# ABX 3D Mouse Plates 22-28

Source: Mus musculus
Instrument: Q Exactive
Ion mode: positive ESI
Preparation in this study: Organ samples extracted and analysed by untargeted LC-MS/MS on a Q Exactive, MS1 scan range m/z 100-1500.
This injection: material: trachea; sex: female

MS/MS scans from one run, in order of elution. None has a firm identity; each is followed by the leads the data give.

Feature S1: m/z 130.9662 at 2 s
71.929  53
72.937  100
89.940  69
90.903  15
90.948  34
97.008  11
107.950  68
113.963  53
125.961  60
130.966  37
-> Probably not a sample metabolite as such: iron adduct ion, FeC2H5NO2+.

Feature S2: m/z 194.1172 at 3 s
58.066  17 (C3H8N+)
107.049  3 (C7H7O+ (C4H9NO lost))
135.044  58 (C8H7O2+ (C3H9N lost))
136.047  2
188.924  3
194.117  100 (precursor)
-> [M]+ of C11H16NO2; best candidate, uncertain: (4-carboxyphenyl)methyl-trimethylazanium, C[N+](C)(C)Cc1ccc(C(=O)O)cc1.
Possible structures for C11H16NO2 [M]+ (probability): (4-carboxyphenyl)methyl-trimethylazanium, C[N+](C)(C)Cc1ccc(C(=O)O)cc1 (58%); (3-carboxyphenyl)methyl-trimethylazanium, C[N+](C)(C)Cc1cccc(C(=O)O)c1 (6%); other (36%)

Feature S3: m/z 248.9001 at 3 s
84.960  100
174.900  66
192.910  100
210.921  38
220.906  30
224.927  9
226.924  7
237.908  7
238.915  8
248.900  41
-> Likely inorganic or metal-containing ion.

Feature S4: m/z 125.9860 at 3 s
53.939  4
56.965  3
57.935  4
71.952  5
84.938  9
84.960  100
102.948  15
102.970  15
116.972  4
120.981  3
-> Likely inorganic or metal-containing ion.

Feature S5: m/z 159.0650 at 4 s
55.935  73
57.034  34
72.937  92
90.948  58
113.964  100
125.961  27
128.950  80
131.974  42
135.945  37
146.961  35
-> Tentative composition C7H11O4+. This scan alone may not settle the call. Some main peaks are unassigned, so the spectrum may be mixed.

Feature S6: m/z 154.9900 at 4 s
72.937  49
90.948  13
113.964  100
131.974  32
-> Likely inorganic or metal-containing ion.

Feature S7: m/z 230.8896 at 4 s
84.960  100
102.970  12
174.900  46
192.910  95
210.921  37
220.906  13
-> Likely inorganic or metal-containing ion.

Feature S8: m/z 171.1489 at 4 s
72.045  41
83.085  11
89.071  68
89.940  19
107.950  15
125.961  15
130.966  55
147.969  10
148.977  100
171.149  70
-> Tentative composition C9H19N2O+. Some main peaks are unassigned, so the spectrum may be mixed.

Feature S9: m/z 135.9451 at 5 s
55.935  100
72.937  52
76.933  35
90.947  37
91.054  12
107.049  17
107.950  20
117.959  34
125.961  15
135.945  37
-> Likely inorganic or metal-containing ion.

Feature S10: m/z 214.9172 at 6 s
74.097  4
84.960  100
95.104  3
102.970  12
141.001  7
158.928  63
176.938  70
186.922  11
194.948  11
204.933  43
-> Likely inorganic or metal-containing ion.

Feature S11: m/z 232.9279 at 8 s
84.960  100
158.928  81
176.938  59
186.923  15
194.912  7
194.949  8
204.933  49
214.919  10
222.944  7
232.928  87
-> Likely inorganic or metal-containing ion.

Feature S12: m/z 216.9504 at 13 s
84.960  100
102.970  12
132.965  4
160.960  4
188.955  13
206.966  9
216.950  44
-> Likely inorganic or metal-containing ion.

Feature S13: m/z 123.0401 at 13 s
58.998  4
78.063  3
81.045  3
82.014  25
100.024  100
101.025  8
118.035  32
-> Probably not a sample metabolite as such: magnesium adduct ion, MgC4H7N2O+.

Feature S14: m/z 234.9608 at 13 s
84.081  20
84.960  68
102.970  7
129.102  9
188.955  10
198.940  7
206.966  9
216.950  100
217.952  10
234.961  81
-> Likely inorganic or metal-containing ion. This scan alone may not settle the call.

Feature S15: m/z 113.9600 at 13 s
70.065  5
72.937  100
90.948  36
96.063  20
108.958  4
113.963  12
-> Likely inorganic or metal-containing ion.

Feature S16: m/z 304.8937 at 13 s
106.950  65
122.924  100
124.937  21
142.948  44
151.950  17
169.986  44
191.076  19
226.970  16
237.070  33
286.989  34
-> Likely inorganic or metal-containing ion.

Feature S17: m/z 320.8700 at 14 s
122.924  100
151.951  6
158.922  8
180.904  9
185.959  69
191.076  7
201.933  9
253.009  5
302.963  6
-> Likely inorganic or metal-containing ion.

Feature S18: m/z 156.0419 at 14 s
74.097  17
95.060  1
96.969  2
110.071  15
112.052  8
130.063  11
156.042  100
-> Likely inorganic or metal-containing ion. This scan alone may not settle the call.

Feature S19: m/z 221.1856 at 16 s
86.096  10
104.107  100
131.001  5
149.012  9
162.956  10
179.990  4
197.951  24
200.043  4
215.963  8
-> By mass alone: 104.107 C5H14NO+, 86.096 C5H12N+. Tentative formulas, best first: C10H25N2O3+, score 0.12.

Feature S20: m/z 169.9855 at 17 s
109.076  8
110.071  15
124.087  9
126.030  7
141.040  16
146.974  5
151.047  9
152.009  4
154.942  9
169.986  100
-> Likely inorganic or metal-containing ion. This scan alone may not settle the call.

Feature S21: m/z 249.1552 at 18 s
60.081  14 (C3H10N+)
74.060  11 (C3H8NO+)
85.028  100 (C4H5O2+)
86.032  10
103.039  11 (C4H7O3+)
118.086  54 (C5H12NO2+)
172.952  12
186.968  9
189.076  11
249.153  10 (precursor)
-> Tentative composition C9H21N4O4+. Another ion of the same compound would help confirm this.

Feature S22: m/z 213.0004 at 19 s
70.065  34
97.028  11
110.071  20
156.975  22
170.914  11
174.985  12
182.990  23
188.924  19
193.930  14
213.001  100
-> Precursor loses CH2O to 182.990.

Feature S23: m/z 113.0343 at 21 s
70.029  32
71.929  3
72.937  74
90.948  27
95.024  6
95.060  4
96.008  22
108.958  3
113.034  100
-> [M+H]+ of C4H4N2O2, probably Uracil, O=c1cc[nH]c(=O)[nH]1.

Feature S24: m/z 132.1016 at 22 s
72.937  6
86.096  100 (C5H12N+ (CH2O2 lost))
87.100  3
90.055  44 (C3H8NO2+ (C3H6 lost))
-> Tentatively Leucine, CC(C)CC(N)C(=O)O or a related isomer (C6H13NO2, [M+H]+).
Possible structures for C6H13NO2 [M+H]+ (probability): Leucine, CC(C)CC(N)C(=O)O (55%); Isoleucine, CCC(C)C(N)C(=O)O (6%); other (39%)

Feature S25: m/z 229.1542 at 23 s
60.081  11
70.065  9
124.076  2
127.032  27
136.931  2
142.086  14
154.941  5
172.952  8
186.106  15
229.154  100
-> Ion formula C11H21N2O3+; adduct and structure open. This scan alone may not settle the call.

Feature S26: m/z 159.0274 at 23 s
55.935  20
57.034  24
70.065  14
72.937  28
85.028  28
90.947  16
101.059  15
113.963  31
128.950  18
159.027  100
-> Likely inorganic or metal-containing ion.

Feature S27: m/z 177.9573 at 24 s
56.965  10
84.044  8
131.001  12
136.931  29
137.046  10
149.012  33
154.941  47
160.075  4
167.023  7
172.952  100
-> Likely metal adduct ion.

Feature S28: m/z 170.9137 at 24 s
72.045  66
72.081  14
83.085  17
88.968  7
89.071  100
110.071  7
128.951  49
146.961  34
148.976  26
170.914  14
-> Likely inorganic or metal-containing ion.

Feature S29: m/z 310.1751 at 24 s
70.065  58 (C4H8N+)
84.026  7
98.060  11 (C5H8NO+)
116.070  11 (C5H10NO2+)
126.055  10 (C6H8NO2+)
136.075  12 (C8H10NO+)
213.123  100 (C10H17N2O3+ (C5H7NO lost))
230.782  6
300.923  7
310.175  26 (precursor)
-> [M+H]+ of C15H23N3O4; probably Pro-Pro-Pro, O=C(O)C1CCCN1C(=O)C1CCCN1C(=O)C1CCCN1 or a near isomer. Class: Polypeptides.
Possible structures for C15H23N3O4 [M+H]+ (probability): Pro-Pro-Pro, O=C(O)C1CCCN1C(=O)C1CCCN1C(=O)C1CCCN1 (77%); other (23%)

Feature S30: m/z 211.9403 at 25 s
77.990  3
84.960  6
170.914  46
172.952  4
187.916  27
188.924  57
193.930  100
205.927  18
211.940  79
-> Likely inorganic or metal-containing ion.
